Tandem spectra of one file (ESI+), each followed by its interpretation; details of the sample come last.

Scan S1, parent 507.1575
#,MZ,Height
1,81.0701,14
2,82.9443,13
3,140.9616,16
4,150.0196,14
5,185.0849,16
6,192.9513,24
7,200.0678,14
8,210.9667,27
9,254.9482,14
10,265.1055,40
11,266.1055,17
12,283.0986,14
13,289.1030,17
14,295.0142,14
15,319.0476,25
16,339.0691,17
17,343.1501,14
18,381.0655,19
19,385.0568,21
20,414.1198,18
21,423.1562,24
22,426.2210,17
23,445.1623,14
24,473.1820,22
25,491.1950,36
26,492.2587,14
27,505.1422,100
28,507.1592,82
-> Low-mass fragments fit 81.0701 C6H9+. RT = 4.7 min

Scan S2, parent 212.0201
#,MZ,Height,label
1,124.0223,3,C6H6NS+ (loss of C3H4OS)
2,125.9868,3,
3,136.0216,3,C7H6NS+ (*c1nc2ccccc2s1)
4,165.9777,9,C7H4NS2+ (loss of C2H6O)
5,167.9948,53,C7H6NS2+ (loss of C2H4O)
6,168.9969,6,
7,169.9882,3,
8,194.0090,27,C9H8NS2+ (loss of H2O)
9,195.0128,4,
10,196.0061,3,
11,212.0203,100,C9H10NOS2+ (precursor)
-> Likely 2-(1,3-benzothiazol-2-ylsulfanyl)ethanol, OCCSc1nc2ccccc2s1 (C9H9NOS2, [M+H]+). Likely class: Benzothiazoles. This scan alone may not settle the call. Estimated probability 0.74. RT = 4.6 min.
Ranked candidates for C9H9NOS2 [M+H]+: 2-(1,3-benzothiazol-2-ylsulfanyl)ethanol, OCCSc1nc2ccccc2s1, p=0.74; other, p=0.26

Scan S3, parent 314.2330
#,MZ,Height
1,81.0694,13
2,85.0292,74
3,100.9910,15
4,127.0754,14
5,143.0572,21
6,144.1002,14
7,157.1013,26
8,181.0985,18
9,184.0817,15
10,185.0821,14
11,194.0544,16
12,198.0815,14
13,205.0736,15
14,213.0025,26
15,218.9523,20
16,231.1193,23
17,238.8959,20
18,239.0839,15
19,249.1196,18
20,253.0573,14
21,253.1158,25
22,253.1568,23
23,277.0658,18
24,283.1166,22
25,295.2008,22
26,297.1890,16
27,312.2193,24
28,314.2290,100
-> Low-mass fragments fit 127.0754 C7H11O2+, 81.0694 C6H9+. RT = 4.8 min

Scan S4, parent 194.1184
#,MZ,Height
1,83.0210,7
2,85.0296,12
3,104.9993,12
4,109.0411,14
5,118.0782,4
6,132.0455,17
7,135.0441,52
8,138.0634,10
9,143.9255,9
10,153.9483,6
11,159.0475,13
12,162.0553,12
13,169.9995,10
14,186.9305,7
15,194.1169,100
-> Tentative composition C11H16NO2+. This scan alone may not settle the call. RT = 4.7 min

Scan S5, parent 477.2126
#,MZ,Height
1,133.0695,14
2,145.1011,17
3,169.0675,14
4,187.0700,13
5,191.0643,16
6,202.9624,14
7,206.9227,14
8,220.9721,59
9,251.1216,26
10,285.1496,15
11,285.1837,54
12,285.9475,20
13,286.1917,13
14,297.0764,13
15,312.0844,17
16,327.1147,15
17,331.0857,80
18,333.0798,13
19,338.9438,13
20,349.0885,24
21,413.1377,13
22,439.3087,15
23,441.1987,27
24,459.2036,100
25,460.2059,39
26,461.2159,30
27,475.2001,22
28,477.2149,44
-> Tentative composition C25H33O9+. Much of the strong signal is not assigned to this ion. RT = 4.8 min

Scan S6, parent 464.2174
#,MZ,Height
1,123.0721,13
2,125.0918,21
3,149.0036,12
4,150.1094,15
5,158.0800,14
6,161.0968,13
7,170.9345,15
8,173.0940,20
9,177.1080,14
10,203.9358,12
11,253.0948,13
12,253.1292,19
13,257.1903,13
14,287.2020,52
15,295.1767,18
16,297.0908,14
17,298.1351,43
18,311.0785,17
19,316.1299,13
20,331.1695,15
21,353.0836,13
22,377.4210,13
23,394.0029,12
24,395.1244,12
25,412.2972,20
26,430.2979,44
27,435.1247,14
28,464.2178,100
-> Tentative composition C26H30N3O5+. This scan alone may not settle the call. RT = 4.6 min

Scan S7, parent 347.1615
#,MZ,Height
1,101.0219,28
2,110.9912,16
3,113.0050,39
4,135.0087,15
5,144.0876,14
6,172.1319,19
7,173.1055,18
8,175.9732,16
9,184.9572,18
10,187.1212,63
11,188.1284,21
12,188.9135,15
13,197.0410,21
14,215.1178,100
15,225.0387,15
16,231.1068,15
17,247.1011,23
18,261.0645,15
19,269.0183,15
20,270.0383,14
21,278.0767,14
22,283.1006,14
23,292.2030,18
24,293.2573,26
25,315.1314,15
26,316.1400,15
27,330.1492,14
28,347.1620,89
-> Tentative composition C18H23N2O5+. This scan alone may not settle the call. RT = 4.7 min

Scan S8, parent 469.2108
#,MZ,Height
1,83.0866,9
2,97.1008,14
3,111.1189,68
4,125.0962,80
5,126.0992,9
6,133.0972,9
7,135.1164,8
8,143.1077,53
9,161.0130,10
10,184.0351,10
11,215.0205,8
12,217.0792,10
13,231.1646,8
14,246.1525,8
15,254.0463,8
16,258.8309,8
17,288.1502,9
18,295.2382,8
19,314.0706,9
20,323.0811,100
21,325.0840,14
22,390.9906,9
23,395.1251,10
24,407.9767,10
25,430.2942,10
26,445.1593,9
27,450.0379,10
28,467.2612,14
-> Low-mass fragments fit 135.1164 C10H15+, 133.0972 C5H13N2O2+, 125.0962 C8H13O+, 97.1008 C7H13+. RT = 4.7 min

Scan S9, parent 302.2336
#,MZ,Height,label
1,80.9494,4,
2,85.0283,57,C4H5O2+
3,86.0304,11,
4,111.0267,4,
5,128.0602,4,
6,132.9936,5,
7,142.1336,6,
8,159.1173,5,C12H15+
9,161.0148,4,
10,165.0845,5,
11,176.9370,5,
12,177.9493,5,
13,184.2340,7,
14,187.1156,4,
15,192.0581,5,
16,199.1488,4,C15H19+
17,202.1073,5,C9H16NO4+
18,220.9740,5,
19,221.0457,6,
20,221.9845,6,
21,241.2237,5,
22,243.1589,14,C13H23O4+ (loss of C3H9N)
23,247.0841,6,
24,250.9705,5,
25,282.0906,5,
26,286.0597,6,
27,300.2543,5,
28,302.2338,100,C16H32NO4+ (precursor)
-> Composition C16H32NO4+; not identified further. This scan alone may not settle the call. Estimated probability 0.95. RT = 4.6 min

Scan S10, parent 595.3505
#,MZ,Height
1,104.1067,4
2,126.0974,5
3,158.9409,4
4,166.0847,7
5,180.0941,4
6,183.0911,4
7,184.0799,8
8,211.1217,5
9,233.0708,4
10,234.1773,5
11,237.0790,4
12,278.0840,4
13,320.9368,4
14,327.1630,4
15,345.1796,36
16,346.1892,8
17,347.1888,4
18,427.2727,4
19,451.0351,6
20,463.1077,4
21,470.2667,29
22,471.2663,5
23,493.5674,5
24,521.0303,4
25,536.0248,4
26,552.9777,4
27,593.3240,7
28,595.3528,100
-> Tentative composition C33H47N4O6+. This scan alone may not settle the call. RT = 4.5 min

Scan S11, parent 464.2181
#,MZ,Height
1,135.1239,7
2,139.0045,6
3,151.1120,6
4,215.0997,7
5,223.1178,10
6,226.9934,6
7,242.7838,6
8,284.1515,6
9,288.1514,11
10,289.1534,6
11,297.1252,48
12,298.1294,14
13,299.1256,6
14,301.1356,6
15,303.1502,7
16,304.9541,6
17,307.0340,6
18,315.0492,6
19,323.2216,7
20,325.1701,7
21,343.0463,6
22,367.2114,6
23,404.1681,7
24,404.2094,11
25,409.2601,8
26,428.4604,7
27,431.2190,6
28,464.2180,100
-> Tentative composition C26H30N3O5+. This scan alone may not settle the call. RT = 4.5 min

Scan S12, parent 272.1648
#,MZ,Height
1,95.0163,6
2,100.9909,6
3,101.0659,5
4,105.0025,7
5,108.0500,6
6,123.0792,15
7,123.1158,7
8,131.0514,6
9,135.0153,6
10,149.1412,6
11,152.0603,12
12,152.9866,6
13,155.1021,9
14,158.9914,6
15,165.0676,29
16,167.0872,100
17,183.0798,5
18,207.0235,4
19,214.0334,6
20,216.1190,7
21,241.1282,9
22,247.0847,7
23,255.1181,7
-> Composition C17H22NO2+; not identified further. Much of the strong signal is not assigned to this ion. RT = 4.6 min

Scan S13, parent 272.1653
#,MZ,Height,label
1,88.0772,8,
2,152.0652,5,
3,165.0705,15,
4,166.0749,10,
5,167.0861,100,C13H11+
6,168.0884,9,
7,183.0811,12,C13H11O+ (loss of C4H11NO)
8,272.1638,9,C17H22NO2+ (precursor)
-> Tentative composition C17H22NO2+. This scan alone may not settle the call. Estimated probability 0.90. RT = 4.5 min

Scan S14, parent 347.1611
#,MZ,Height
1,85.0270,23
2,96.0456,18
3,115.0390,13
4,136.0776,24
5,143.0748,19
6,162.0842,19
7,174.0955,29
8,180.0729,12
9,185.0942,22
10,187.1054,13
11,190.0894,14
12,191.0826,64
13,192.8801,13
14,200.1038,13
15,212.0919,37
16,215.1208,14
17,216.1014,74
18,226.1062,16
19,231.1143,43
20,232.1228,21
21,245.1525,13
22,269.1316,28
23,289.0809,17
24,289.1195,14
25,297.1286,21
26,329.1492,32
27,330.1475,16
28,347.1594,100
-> Composition C18H23N2O5+; not identified further. This scan alone may not settle the call. RT = 4.6 min

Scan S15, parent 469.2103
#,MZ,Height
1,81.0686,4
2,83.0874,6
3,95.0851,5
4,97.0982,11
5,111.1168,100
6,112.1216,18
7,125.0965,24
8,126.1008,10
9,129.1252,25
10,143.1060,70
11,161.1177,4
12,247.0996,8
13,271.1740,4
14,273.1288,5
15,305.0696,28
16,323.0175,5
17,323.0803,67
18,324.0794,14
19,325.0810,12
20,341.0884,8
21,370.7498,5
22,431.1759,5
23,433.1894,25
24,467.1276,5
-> Losses from the precursor: 2 H2O to 433.1894. Low-mass fragments fit 125.0965 C8H13O+, 111.1168 C8H15+. RT = 4.7 min

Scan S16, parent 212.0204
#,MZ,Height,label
1,83.0192,3,
2,108.9871,3,
3,109.1004,4,
4,118.0738,2,
5,123.0406,2,
6,124.0205,2,
7,125.9882,8,
8,127.0017,3,
9,127.0316,3,
10,128.9861,2,
11,135.0163,2,
12,136.0061,2,
13,141.9997,2,
14,148.8995,2,
15,151.8407,3,
16,165.9509,2,
17,165.9759,15,
18,167.0466,3,
19,167.9936,46,C7H6NS2+ (loss of C2H4O)
20,168.9457,2,
21,169.0235,3,
22,169.9957,3,
23,175.1388,3,
24,191.9427,3,
25,194.0105,19,
26,195.0126,3,
27,199.0780,3,
28,212.0202,100,C9H10NOS2+ (precursor)
-> Tentative composition C9H10NOS2+. Estimated probability 0.68. RT = 4.6 min.
Ranked candidates for C9H9NOS2 [M+H]+: 2-(1,3-benzothiazol-2-ylsulfanyl)ethanol, OCCSc1nc2ccccc2s1, p=0.39; other, p=0.61

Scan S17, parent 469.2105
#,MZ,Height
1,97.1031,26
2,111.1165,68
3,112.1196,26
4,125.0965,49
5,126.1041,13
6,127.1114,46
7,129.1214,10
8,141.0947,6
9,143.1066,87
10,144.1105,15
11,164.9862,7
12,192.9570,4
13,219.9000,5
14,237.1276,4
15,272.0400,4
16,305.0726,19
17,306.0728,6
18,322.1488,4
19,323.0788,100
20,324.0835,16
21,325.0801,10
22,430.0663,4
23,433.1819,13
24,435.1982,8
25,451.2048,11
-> Low-mass fragments fit 143.1066 C8H15O2+, 125.0965 C8H13O+, 111.1165 C8H15+. RT = 4.7 min

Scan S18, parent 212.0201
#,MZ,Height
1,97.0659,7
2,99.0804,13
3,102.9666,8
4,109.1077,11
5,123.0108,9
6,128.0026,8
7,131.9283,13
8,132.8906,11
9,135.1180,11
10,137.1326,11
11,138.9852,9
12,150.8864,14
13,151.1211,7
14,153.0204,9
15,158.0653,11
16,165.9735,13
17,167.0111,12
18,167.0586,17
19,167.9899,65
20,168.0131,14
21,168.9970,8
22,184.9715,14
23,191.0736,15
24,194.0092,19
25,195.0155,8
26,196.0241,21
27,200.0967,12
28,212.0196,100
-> Tentative composition C9H10NOS2+. Much of the strong signal is not assigned to this ion. RT = 4.7 min

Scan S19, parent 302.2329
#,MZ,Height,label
1,85.0288,42,C4H5O2+
2,86.0371,2,
3,87.0340,3,
4,103.0814,2,
5,128.1064,2,C7H14NO+
6,130.9249,2,
7,144.0981,2,
8,151.9769,2,
9,156.0422,2,
10,160.0116,2,
11,165.1689,3,
12,175.0267,2,
13,178.9420,2,
14,194.0786,2,
15,205.1203,2,
16,212.0909,2,
17,214.1044,2,
18,241.1741,2,
19,243.1621,20,
20,264.1911,2,
21,265.1787,2,
22,271.0961,3,
23,278.1106,2,
24,281.1076,2,
25,300.2179,2,
26,302.2346,100,C16H32NO4+ (precursor)
-> Tentative composition C16H32NO4+. Likely class: Fatty Acyls. Estimated probability 0.80. RT = 4.7 min

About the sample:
Species: Homo sapiens
Instrument: maXis 4G
Preparation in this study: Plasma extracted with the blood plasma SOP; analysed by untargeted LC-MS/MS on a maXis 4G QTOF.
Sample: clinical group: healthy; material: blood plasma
Data set: Nobel twin study blood plasma
